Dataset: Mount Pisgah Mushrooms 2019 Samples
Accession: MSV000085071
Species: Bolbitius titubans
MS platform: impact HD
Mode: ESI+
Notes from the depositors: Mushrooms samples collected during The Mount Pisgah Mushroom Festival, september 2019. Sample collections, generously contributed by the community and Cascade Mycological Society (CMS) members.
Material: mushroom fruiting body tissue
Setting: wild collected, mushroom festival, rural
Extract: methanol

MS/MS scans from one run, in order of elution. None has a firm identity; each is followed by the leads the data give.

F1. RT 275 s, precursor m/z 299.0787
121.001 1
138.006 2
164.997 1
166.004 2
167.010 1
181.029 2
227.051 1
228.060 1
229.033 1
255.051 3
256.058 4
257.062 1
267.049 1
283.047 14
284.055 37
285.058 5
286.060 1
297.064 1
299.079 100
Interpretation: Candidate ion formulas, none certain: C14H11N4O4+ 0.16.

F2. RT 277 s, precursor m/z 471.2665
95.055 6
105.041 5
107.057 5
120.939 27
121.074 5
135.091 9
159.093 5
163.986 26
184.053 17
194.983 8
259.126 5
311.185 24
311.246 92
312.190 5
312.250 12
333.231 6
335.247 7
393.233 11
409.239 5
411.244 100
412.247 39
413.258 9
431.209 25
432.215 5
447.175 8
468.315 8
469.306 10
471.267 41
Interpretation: Neutral losses: C2H4O2 to 411.244. Low-mass fragments fit 135.091 C8H11N2+.

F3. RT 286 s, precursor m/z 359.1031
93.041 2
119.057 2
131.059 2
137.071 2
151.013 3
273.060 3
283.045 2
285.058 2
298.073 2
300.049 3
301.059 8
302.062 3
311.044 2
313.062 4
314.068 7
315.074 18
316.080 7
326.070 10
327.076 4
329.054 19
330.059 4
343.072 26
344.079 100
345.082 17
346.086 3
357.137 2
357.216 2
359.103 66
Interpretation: Best ion formula, uncertain: C21H15N2O4+.
Fragment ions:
  343.072: C20H11N2O4+ (CH4 lost)
  344.079: C20H12N2O4+•
  359.103: C21H15N2O4+ (precursor)

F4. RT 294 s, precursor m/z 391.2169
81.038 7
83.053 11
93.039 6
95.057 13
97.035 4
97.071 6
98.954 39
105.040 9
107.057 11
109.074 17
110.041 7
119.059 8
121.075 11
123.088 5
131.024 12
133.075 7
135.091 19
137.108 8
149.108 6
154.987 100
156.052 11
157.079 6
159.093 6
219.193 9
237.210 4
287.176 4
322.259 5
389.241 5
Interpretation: Low-mass fragments fit 135.091 C8H11N2+, 133.075 C8H9N2+.

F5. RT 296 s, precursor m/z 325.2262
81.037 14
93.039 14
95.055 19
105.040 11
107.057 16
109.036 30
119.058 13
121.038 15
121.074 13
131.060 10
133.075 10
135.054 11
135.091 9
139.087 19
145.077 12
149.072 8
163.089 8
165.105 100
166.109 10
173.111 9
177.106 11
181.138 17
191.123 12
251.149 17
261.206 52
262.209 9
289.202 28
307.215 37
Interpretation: Neutral losses: H2O to 307.215. Low-mass fragments fit 139.087 C7H11N2O+, 135.091 C8H11N2+, 131.060 C8H7N2+.

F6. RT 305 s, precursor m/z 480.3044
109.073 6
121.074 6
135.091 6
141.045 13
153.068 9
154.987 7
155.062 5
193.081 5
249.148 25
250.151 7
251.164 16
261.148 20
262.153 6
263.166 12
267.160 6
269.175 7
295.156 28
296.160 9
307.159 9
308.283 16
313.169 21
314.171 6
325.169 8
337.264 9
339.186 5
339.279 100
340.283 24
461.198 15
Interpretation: Low-mass fragments fit 141.045 C9H5N2+, 135.091 C8H11N2+.

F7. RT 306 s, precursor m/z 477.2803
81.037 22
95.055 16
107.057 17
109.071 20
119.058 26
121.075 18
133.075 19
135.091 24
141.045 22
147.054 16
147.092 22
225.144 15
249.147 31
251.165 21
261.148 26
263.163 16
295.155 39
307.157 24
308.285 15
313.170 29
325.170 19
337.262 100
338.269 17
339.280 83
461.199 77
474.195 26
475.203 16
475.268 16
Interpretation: Low-mass fragments fit 141.045 C9H5N2+, 135.091 C8H11N2+.

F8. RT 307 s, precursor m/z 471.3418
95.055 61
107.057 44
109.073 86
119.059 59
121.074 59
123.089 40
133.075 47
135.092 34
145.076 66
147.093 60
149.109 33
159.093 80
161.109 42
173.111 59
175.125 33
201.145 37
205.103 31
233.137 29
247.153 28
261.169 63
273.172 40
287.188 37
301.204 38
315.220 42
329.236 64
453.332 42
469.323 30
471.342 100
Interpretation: Neutral losses: H2O to 453.332. Low-mass fragments fit 145.076 C9H9N2+, 135.092 C8H11N2+, 133.075 C8H9N2+.

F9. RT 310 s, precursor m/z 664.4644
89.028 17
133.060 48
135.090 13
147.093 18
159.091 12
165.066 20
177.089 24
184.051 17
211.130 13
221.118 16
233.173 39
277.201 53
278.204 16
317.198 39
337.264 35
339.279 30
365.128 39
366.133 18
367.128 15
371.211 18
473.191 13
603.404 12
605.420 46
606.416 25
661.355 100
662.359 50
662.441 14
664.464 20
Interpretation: Low-mass fragments fit 159.091 C10H11N2+.

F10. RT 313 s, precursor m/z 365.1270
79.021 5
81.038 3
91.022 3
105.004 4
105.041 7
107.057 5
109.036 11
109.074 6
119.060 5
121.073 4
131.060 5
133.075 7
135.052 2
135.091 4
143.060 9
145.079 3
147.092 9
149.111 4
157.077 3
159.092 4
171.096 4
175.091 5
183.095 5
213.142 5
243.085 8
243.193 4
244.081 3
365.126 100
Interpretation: Low-mass fragments fit 143.060 C9H7N2+, 133.075 C8H9N2+, 131.060 C8H7N2+, 119.060 C7H7N2+.

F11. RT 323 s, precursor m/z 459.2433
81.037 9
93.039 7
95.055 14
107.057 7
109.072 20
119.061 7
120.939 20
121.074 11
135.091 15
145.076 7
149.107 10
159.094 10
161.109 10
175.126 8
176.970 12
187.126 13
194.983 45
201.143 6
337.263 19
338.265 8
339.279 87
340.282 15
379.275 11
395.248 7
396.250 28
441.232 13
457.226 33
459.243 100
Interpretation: Neutral losses: H2O to 441.232, HPO3 to 379.275. Low-mass fragments fit 149.107 C9H13N2+, 145.076 C9H9N2+, 135.091 C8H11N2+, 119.061 C7H7N2+.

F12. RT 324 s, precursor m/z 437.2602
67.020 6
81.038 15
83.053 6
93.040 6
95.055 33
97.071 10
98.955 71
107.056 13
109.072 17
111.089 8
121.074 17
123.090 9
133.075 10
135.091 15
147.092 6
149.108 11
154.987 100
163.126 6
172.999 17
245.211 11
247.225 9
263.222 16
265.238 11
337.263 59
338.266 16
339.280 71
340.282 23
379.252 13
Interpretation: Low-mass fragments fit 135.091 C8H11N2+, 133.075 C8H9N2+.

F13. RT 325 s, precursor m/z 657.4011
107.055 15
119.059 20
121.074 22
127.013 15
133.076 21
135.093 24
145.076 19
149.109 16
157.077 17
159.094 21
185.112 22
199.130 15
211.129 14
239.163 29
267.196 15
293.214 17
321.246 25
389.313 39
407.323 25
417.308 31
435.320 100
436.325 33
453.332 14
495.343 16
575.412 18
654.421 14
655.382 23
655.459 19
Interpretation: Low-mass fragments fit 145.076 C9H9N2+, 133.076 C8H9N2+.

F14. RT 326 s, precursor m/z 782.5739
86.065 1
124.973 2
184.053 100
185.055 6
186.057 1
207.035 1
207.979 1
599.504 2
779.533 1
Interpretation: Best ion formula, uncertain: C44H81NO8P+. Another ion of the same compound would help confirm this.

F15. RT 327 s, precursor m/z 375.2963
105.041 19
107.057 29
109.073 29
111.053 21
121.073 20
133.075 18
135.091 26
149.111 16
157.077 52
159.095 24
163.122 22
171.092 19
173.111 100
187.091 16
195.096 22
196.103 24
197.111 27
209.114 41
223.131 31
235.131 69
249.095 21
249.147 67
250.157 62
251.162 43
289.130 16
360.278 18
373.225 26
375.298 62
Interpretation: Low-mass fragments fit 171.092 C11H11N2+, 135.091 C8H11N2+.
